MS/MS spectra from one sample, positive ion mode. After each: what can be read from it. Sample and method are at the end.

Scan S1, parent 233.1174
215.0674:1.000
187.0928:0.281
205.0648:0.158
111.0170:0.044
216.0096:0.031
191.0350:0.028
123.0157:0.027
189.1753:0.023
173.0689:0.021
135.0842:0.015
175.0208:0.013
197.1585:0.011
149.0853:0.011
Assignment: Ion formula C14H17O3+; adduct and structure open. A better scan would help confirm this. Some main peaks are unassigned, so the spectrum may be mixed. RT = 5.9 min

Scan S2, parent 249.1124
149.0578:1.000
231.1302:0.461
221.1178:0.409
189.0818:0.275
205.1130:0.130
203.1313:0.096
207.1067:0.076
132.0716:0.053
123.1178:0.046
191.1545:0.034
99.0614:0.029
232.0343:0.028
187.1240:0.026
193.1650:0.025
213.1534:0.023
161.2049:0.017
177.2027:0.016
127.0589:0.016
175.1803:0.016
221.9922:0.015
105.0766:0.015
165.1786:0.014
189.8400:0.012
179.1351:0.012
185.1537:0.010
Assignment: Ion formula C14H17O4+; adduct and structure open. A better scan would help confirm this. Some main peaks are unassigned, so the spectrum may be mixed. RT = 6.0 min

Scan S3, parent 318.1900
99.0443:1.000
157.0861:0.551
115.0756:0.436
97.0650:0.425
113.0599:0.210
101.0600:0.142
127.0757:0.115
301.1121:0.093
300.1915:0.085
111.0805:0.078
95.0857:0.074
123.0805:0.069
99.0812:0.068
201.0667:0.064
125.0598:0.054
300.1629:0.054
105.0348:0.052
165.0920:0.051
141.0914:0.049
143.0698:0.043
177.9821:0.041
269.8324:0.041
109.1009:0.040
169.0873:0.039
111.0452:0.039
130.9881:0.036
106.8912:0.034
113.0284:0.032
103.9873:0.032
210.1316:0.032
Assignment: Low-mass fragments fit 127.0757 C7H11O2+, 115.0756 C6H11O2+, 101.0600 C5H9O2+, 99.0812 C6H11O+, 99.0443 C5H7O2+, 95.0857 C7H11+. Ranked ion formulas (unconfirmed): C15H28NO6+, score 0.34. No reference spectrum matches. RT = 6.0 min

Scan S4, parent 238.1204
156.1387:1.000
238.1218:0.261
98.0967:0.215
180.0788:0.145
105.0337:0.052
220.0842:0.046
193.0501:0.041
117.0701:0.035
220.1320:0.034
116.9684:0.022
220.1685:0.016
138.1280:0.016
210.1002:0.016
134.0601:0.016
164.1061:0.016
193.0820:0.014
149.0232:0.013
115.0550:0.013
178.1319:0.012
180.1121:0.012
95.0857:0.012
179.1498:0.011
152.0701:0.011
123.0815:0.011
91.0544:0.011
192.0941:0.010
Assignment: Low-mass fragments fit 156.1387 C9H18NO+, 98.0967 C6H12N+. Ranked ion formulas (unconfirmed): C9H21NO4P+, score 0.41. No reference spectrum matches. RT = 6.0 min

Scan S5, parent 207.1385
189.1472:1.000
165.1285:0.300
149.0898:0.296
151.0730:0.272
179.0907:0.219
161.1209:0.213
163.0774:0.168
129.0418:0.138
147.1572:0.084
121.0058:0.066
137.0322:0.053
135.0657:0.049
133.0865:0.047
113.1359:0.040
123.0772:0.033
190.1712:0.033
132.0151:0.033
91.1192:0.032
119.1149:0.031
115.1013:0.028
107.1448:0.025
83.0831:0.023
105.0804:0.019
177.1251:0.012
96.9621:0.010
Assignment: Ion formula C13H19O2+; adduct and structure open. A better scan would help confirm this. Some main peaks are unassigned, so the spectrum may be mixed. RT = 6.1 min

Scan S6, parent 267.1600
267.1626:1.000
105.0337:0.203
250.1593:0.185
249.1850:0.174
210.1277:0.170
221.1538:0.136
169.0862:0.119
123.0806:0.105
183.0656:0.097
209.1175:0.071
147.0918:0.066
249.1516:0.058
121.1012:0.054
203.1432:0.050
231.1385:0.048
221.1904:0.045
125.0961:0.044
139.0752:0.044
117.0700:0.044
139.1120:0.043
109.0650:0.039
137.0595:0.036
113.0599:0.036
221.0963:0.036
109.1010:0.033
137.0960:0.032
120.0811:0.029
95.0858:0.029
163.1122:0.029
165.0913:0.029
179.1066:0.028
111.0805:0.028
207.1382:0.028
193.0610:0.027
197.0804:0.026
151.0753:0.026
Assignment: Precursor loses 2 H2O to 231.1385, CH2O2 to 221.1538, CH2O2 + H2O to 203.1432, C6H10O4 to 121.1012. Low-mass fragments fit 163.1122 C11H15O+, 147.0918 C9H11N2+, 121.1012 C9H13+, 120.0811 C8H10N+, 117.0700 C9H9+, 109.1010 C8H13+, 109.0650 C7H9O+, 95.0858 C7H11+. Formula: undetermined. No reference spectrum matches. RT = 6.2 min

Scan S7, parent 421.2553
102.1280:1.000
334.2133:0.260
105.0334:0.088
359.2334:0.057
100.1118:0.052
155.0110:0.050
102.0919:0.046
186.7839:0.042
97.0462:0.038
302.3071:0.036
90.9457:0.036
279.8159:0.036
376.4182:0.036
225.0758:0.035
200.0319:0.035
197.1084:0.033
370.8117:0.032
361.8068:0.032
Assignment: Low-mass fragments fit 102.1280 C6H16N+, 100.1118 C6H14N+. Formula: undetermined. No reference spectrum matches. RT = 6.3 min

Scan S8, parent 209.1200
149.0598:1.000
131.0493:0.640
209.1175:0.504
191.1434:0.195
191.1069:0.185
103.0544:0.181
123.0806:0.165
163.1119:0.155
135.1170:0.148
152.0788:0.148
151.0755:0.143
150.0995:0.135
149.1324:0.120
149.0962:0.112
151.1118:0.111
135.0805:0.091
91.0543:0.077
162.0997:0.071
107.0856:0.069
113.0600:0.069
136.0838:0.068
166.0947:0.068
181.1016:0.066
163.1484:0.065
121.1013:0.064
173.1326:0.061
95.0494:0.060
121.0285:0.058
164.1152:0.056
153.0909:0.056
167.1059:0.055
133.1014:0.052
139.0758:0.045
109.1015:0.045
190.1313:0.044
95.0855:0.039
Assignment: Likely formula C12H16O3 ([M+H]+, ion C12H17O3+). Confidence 0.80. RT = 6.4 min.
Peak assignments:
- m/z 209.1175 precursor
- m/z 191.1069 C12H15O2+ (H2O lost)
- m/z 163.1119 C11H15O+ (CH2O2 lost)
- m/z 153.0909 C9H13O2+ (C3H4O lost)
- m/z 151.1118 C10H15O+ (C2H2O2 lost)
- m/z 151.0755 C9H11O2+ (C3H6O lost)
- m/z 149.0962 C10H13O+ (C2H4O2 lost)
- m/z 149.0598 C9H9O2+ (C3H8O lost)
- m/z 139.0758 C8H11O2+ (C4H6O lost)
- m/z 135.1170 C10H15+ (C2H2O3 lost)
- m/z 135.0805 C9H11O+ (C3H6O2 lost)
- m/z 133.1014 C10H13+ (C2H4O3 lost)
- m/z 131.0493 C9H7O+ (C3H10O2 lost)
- m/z 123.0806 C8H11O+ (C4H6O2 lost)
- m/z 121.1013 C9H13+ (C3H4O3 lost)
- m/z 121.0285 C7H5O2+ (C5H12O lost)
- m/z 113.0600 C6H9O2+ (C6H8O lost)
- m/z 109.1015 C8H13+
- m/z 107.0856 C8H11+
- m/z 103.0544 C8H7+
- m/z 95.0494 C6H7O+
- m/z 91.0543 C7H7+

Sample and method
Organism or sample type: Homo sapiens
Mass spectrometer: LTQ Orbitrap Velos
Study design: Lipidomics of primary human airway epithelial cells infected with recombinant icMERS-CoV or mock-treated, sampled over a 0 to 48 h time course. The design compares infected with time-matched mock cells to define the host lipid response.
Treatment: icMERS-CoV infection
Method: lipidomics, positive mode, LC-MS/MS, LTQ Orbitrap Velos
Extract: MPLEx chloroform/methanol, lipid phase
Time: 48 h
Material: primary human airway epithelial cells
Dataset: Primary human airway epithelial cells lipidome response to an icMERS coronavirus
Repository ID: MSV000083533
